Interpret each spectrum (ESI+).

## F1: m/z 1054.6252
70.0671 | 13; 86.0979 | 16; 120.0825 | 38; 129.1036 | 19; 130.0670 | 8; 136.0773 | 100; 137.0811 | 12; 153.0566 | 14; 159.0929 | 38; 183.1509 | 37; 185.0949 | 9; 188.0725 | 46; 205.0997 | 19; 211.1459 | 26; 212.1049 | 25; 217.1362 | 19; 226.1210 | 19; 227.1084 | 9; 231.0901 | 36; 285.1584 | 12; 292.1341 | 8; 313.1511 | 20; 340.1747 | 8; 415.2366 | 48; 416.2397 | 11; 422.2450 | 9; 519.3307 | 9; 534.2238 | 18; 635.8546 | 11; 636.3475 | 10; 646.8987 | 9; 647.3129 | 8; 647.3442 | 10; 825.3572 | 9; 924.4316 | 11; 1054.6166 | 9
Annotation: Low-mass fragments fit 159.0929 C10H11N2+, 153.0566 C8H9O3+, 136.0773 C8H10NO+, 130.0670 C9H8N+, 120.0825 C8H10N+, 86.0979 C5H12N+. Commonly read as 159.0929 (tryptophan immonium), 136.0773 (tyrosine immonium), 120.0825 (phenylalanine immonium), though other structures fit. No formula scored well. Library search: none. Elutes at 309 s.

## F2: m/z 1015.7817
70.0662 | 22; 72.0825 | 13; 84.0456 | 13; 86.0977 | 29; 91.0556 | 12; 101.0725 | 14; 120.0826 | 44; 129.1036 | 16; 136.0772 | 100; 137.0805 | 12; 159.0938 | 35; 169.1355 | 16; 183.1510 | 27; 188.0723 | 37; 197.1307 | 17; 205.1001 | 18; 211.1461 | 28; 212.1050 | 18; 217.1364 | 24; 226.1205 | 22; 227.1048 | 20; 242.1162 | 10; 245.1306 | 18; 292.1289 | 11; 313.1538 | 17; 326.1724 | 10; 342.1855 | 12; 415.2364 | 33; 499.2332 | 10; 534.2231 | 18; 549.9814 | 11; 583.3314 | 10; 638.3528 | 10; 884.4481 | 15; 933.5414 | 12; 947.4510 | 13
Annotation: Low-mass fragments fit 169.1355 C9H17N2O+, 120.0826 C8H10N+, 101.0725 C4H9N2O+, 91.0556 C7H7+, 86.0977 C5H12N+, 84.0456 C4H6NO+, 72.0825 C4H10N+, 70.0662 C4H8N+. Commonly read as 120.0826 (phenylalanine immonium), 86.0977 (leucine or isoleucine immonium), 70.0662 (proline immonium), though other structures fit. No formula scored well. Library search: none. Elutes at 312 s.

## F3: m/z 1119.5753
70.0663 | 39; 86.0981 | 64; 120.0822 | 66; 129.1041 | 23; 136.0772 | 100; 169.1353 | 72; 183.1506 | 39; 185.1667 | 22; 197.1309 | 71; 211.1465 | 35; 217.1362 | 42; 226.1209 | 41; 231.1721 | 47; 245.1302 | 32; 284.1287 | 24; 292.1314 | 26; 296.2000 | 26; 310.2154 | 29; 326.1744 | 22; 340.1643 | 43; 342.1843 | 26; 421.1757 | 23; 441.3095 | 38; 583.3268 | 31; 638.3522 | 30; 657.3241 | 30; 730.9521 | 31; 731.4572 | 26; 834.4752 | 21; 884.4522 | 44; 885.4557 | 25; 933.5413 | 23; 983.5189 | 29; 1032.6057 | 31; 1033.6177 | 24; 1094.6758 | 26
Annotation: Low-mass fragments fit 136.0772 C8H10NO+, 129.1041 C6H13N2O+, 120.0822 C8H10N+, 86.0981 C5H12N+, 70.0663 C4H8N+. Commonly read as 136.0772 (tyrosine immonium), 120.0822 (phenylalanine immonium), 86.0981 (leucine or isoleucine immonium), though other structures fit. No formula scored well. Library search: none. Elutes at 314 s.

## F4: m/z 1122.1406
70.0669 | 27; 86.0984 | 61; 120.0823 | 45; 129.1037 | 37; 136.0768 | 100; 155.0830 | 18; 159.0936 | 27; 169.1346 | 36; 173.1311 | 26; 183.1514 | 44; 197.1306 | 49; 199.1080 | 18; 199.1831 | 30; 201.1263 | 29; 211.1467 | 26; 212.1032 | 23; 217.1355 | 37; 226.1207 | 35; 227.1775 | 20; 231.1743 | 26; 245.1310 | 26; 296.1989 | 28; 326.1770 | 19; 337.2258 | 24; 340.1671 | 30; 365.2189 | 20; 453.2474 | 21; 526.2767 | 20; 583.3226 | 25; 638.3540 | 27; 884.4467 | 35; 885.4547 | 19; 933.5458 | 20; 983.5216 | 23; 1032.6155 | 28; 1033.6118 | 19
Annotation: Low-mass fragments fit 129.1037 C6H13N2O+, 120.0823 C8H10N+. Commonly read as 120.0823 (phenylalanine immonium), though other structures fit. No formula scored well. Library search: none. Elutes at 318 s.

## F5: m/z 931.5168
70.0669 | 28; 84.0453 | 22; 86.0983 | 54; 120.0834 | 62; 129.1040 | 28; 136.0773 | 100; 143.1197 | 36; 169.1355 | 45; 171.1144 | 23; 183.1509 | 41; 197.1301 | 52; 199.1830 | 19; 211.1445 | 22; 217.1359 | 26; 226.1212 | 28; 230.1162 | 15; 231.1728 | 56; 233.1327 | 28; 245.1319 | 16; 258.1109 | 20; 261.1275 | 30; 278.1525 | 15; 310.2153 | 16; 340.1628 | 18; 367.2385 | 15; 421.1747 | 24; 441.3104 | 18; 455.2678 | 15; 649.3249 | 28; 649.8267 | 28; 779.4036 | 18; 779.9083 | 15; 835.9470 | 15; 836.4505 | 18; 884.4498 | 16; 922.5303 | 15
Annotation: Low-mass fragments fit 169.1355 C9H17N2O+, 143.1197 C7H15N2O+, 136.0773 C8H10NO+, 129.1040 C6H13N2O+, 86.0983 C5H12N+, 84.0453 C4H6NO+. Commonly read as 136.0773 (tyrosine immonium), 86.0983 (leucine or isoleucine immonium), 84.0453 (glutamate or glutamine fragment), though other structures fit. No formula scored well. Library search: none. Elutes at 322 s.

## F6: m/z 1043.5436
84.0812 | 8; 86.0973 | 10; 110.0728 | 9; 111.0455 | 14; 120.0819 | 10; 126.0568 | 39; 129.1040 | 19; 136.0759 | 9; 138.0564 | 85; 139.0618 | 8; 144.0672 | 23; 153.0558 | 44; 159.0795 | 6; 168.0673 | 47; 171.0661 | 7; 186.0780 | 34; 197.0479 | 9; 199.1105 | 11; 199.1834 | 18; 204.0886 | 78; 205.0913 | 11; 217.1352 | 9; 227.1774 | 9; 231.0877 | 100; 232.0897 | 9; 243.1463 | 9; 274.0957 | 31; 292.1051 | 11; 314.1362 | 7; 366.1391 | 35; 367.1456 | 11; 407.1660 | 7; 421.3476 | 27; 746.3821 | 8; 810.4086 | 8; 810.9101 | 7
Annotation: Low-mass fragments fit 144.0672 C6H10NO3+, 129.1040 C6H13N2O+, 126.0568 C6H8NO2+, 120.0819 C8H10N+, 111.0455 C6H7O2+, 86.0973 C5H12N+, 84.0812 C5H10N+. No formula scored well. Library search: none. Elutes at 346 s.

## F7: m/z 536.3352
86.0977 | 4 (C5H12N+); 104.1088 | 23 (C5H14NO+); 105.1136 | 1; 121.1019 | 1; 123.0424 | 1; 123.0821 | 1; 125.0005 | 4 (C2H6O4P+); 166.0645 | 1; 184.0751 | 100 (C5H15NO4P+); 185.0768 | 4; 195.1022 | 1; 258.1089 | 2; 261.2221 | 1; 500.3129 | 3; 518.3261 | 19 (C26H49NO7P+ loss of H2O); 519.3289 | 6; 520.3332 | 1; 534.3212 | 1
Annotation: C26H51NO8P+; most likely C26H50NO8P as [M+H]+. No structure assigned. Class: Glycerophospholipids. Confidence 0.80. Elutes at 350 s.

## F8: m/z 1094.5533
84.0468 | 11; 86.0987 | 34; 110.0723 | 16; 126.0562 | 44 (C6H8NO2+); 129.1037 | 33; 134.0613 | 73 (C8H8NO+); 136.0780 | 22; 138.0566 | 96 (C7H8NO2+); 139.0614 | 13; 144.0697 | 18; 145.0507 | 13 (C6H9O4+); 152.0721 | 81 (C8H10NO2+); 153.0739 | 11; 159.0922 | 15; 168.0666 | 78 (C8H10NO3+); 173.1314 | 13; 179.0364 | 10 (C9H7O4+); 186.0785 | 49 (C8H12NO4+); 187.0786 | 11; 199.1114 | 12; 199.1819 | 22; 201.1244 | 12; 204.0889 | 100 (C8H14NO5+); 205.0933 | 13; 227.1774 | 18; 274.0944 | 46 (C11H16NO7+); 292.1040 | 24 (C11H18NO8+); 366.1429 | 58 (C14H24NO10+); 367.1440 | 12; 469.3296 | 10; 638.4016 | 25 (C42H54O5+•); 639.4101 | 14 (C42H55O5+); 745.8826 | 10; 809.9016 | 10; 810.4078 | 12; 1094.5571 | 46 (precursor)
Annotation: C55H84NO21+; most likely C55H83NO21 as [M+H]+. No structure assigned. Class: Prenol lipids. A better scan would help confirm this. Confidence 0.79. Elutes at 350 s.
Ranked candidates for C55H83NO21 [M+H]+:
  avenacin A-1, CNc1ccccc1C(=O)OC1CC2(C)C(O)CC3(C)C4(C)CCC5C(C)(CO)C(OC6OCC(OC7OC(CO)C(O)C(O)C7O)C(O)C6OC6OC(CO)C(O)C(O)C6O)CCC5(C)C4CC4OC43C2CC1(C)C=O, p=0.45
  CNc1ccccc1C(=O)OC1CC2(C)CCC3(C)C4(C)CCC5C(C)(CO)C(OC6OCC(OC7OC(CO)C(O)C(O)C7O)C(O)C6OC6OC(CO)C(O)C(O)C6O)CCC5(C)C4CC4OC43C2(O)CC1(C)C=O, p=0.09
  CNc1ccc(C(=O)OC2CC3(C)CCC4(C)C5(C)CCC6C(C)(CO)C(OC7OCC(OC8OC(CO)C(O)C(O)C8O)C(O)C7OC7OC(CO)C(O)C(O)C7O)CCC6(C)C5CC5OC54C3(O)CC2(C)C=O)cc1, p=0.08
  not listed, p=0.38

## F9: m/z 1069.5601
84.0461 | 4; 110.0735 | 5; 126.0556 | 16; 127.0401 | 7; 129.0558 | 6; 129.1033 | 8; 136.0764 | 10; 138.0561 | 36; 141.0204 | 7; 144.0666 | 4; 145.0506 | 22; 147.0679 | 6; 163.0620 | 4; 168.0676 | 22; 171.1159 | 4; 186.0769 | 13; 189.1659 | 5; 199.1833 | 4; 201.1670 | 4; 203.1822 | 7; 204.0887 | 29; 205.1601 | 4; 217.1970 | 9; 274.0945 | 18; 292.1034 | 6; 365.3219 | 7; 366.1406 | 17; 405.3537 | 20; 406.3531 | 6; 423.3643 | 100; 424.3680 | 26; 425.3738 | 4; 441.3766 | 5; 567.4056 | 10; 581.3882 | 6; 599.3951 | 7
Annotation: [M+H]+ of C54H84O21; probably Soyasaponin bg, CC1=C(O)C(=O)CC(OC2CC(C)(C)CC3C4=CCC5C6(C)CCC(OC7OC(C(=O)O)C(O)C(O)C7OC7OC(CO)C(O)C(O)C7OC7OC(C)C(O)C(O)C7O)C(C)(CO)C6CCC5(C)C4(C)CCC23C)O1 or a near isomer. Elutes at 366 s.

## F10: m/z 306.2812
81.0716 | 2 (C6H9+); 85.0307 | 1; 93.0712 | 2 (C7H9+); 95.0871 | 3 (C7H11+); 97.0653 | 2 (C6H9O+); 98.0612 | 11 (C5H8NO+); 101.0599 | 2; 107.0861 | 1 (C8H11+ loss of C12H25NO); 109.1024 | 3 (C8H13+ loss of C12H23NO); 111.0446 | 1; 112.0756 | 3 (C6H10NO+ loss of C14H26); 115.0752 | 2; 119.0867 | 1 (C9H11+ loss of C11H25NO); 121.1030 | 1 (C9H13+ loss of C11H23NO); 123.0807 | 4; 139.1044 | 1; 140.1082 | 2 (C8H14NO+ loss of C12H22); 168.1403 | 1 (C10H18NO+ loss of C10H18); 169.0865 | 2; 182.1544 | 1 (C11H20NO+ loss of C9H16); 196.1683 | 1; 208.1749 | 1; 209.1749 | 2; 222.1876 | 2 (C14H24NO+ loss of C6H12); 236.2064 | 1; 238.2224 | 1; 249.1479 | 1; 261.1518 | 1; 306.2806 | 100 (precursor)
Annotation: C20H36NO+; most likely C20H35NO as [M+H]+. No structure assigned. Confidence 0.77. Elutes at 394 s.
Ranked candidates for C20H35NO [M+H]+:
  2-[(8Z,11Z)-heptadeca-8,11-dienyl]-4,5-dihydro-1,3-oxazole, CCCCCC=CCC=CCCCCCCCC1=NCCO1, p=0.14
  not listed, p=0.86

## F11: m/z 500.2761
95.0862 | 6 (C7H11+); 97.0647 | 6 (C6H9O+); 101.0211 | 4; 121.0645 | 4; 123.0441 | 11 (C7H7O2+); 123.0821 | 11; 124.0482 | 4; 127.0404 | 4; 137.0598 | 8 (C8H9O2+); 139.0760 | 4 (C8H11O2+); 149.0953 | 4; 163.0755 | 5; 165.0530 | 4 (C7H10NaO3+); 181.0852 | 15 (C8H14NaO3+); 183.0676 | 4 (C9H11O4+); 193.0882 | 4 (C11H13O3+); 193.1239 | 4 (C12H17O2+); 195.0045 | 100 (C3H9NaO6P+); 195.1019 | 4; 196.0066 | 4; 197.0799 | 8 (C8H14NaO4+); 207.0984 | 4; 209.0776 | 4; 223.0983 | 6 (C12H15O4+); 237.1507 | 4; 251.1252 | 6; 253.1003 | 4; 253.1434 | 4 (C12H22NaO4+); 255.1220 | 11; 267.1207 | 5; 269.1380 | 6; 295.1498 | 4; 306.2816 | 5 (C20H36NO+ loss of C3H8NaO6P); 309.1688 | 5; 311.1451 | 4; 337.2726 | 5 (C19H38NaO3+ loss of C4H6NO4P)
Annotation: Probably LPE 18:2, C23H44NO7P, as [M+Na]+. A better scan would help confirm this. Confidence 0.80. Elutes at 394 s.

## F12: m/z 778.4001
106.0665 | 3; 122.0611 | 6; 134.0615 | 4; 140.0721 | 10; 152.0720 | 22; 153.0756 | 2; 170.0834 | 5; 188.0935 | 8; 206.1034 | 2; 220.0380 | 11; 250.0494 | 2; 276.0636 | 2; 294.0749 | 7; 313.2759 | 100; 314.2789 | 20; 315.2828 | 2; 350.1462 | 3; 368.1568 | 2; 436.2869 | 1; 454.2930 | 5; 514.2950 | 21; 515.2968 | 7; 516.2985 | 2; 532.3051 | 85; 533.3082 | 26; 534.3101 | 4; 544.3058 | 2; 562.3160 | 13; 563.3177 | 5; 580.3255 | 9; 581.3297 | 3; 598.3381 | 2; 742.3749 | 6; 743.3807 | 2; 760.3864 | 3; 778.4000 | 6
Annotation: Low-mass fragments fit 170.0834 C8H12NO3+, 140.0721 C7H10NO2+. No formula scored well. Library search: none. Elutes at 396 s.

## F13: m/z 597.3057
67.0561 | 1; 81.0718 | 3; 93.0712 | 2; 95.0873 | 4 (C7H11+); 98.9859 | 4 (H4O4P+); 107.0873 | 2; 109.0303 | 1; 109.1016 | 3; 119.0880 | 1; 121.1035 | 2; 123.0421 | 1; 123.1187 | 2; 133.1019 | 1; 135.1177 | 2; 137.1339 | 2; 147.1180 | 2; 149.1344 | 2; 155.0116 | 14 (C3H8O5P+); 161.1342 | 2; 163.1499 | 2; 173.0228 | 5 (C3H10O6P+); 175.1504 | 1; 181.0855 | 1; 245.2266 | 2; 261.0391 | 4 (C6H14O9P+); 263.2380 | 7 (C18H31O+); 264.2406 | 1; 317.0645 | 2; 319.2661 | 2; 335.0758 | 3; 337.2756 | 100 (C21H37O3+); 338.2792 | 20; 339.2819 | 3; 425.2918 | 1
Annotation: Tentatively the lipid LPI 18:2 (C27H49O12P, [M+H]+). Confidence 0.67. Elutes at 396 s.

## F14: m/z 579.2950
81.0714 | 4 (C6H9+); 93.0721 | 5; 95.0863 | 11 (C7H11+); 98.9854 | 19 (H4O4P+); 109.0307 | 6; 109.1041 | 8; 121.1023 | 7 (C9H13+); 123.0447 | 6 (C7H7O2+); 123.0823 | 10; 123.1188 | 6 (C9H15+); 133.1028 | 5 (C10H13+); 135.1189 | 8 (C10H15+); 137.1319 | 5; 139.0752 | 3; 147.1187 | 6 (C11H15+); 149.1340 | 3; 151.1497 | 4 (C11H19+); 155.0117 | 100 (C3H8O5P+); 156.0145 | 4; 161.1353 | 8; 163.1472 | 4; 175.1487 | 7 (C13H19+); 181.0847 | 4; 193.0867 | 4 (C11H13O3+); 209.0814 | 4; 221.1172 | 6; 223.0953 | 4; 237.1451 | 3; 245.2278 | 11 (C18H29+); 263.2388 | 31 (C18H31O+); 264.2418 | 5; 279.1220 | 4; 317.0650 | 8 (C9H18O10P+); 323.1476 | 5; 337.2754 | 42 (C21H37O3+); 338.2799 | 7
Annotation: Ion formula probably C27H48O11P+. Class: Glycerophospholipids. Confidence 0.80. Elutes at 396 s.

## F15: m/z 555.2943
71.0863 | 4; 85.1029 | 3; 95.0873 | 7 (C7H11+); 98.9859 | 19 (H4O4P+); 99.0447 | 4 (C5H7O2+); 104.1076 | 6; 109.1028 | 6 (C8H13+); 115.0773 | 3; 121.0645 | 3; 121.1034 | 3; 123.0439 | 7; 123.0820 | 7; 137.0578 | 4; 139.0763 | 6 (C8H11O2+); 155.0118 | 100 (C3H8O5P+); 177.0904 | 3; 179.0679 | 4; 181.0872 | 5 (C10H13O3+); 184.0743 | 5; 193.0862 | 4; 195.0999 | 4; 197.0832 | 3; 205.0829 | 2; 209.0815 | 3; 223.0962 | 5; 237.1141 | 5 (C13H17O4+); 239.2401 | 7 (C16H31O+); 251.1271 | 4; 267.1222 | 3; 277.1368 | 3; 280.1483 | 3; 307.1537 | 3; 309.1543 | 3; 313.2749 | 29 (C19H37O3+); 314.2773 | 6; 393.2401 | 4
Annotation: Probably LPI 16:0, C25H49O12P, as [M+H-H2O]+. A better scan would help confirm this. Confidence 0.71. Elutes at 407 s.

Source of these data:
Source given for the study: food metagenome
Instrument: maXis
Preparation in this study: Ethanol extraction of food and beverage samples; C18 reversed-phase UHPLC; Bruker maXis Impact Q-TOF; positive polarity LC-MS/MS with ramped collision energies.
Material: food and beverage
Method: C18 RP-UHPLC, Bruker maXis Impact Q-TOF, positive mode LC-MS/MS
Extract: ethanol
Dataset: Global Foodomics dataset 3500
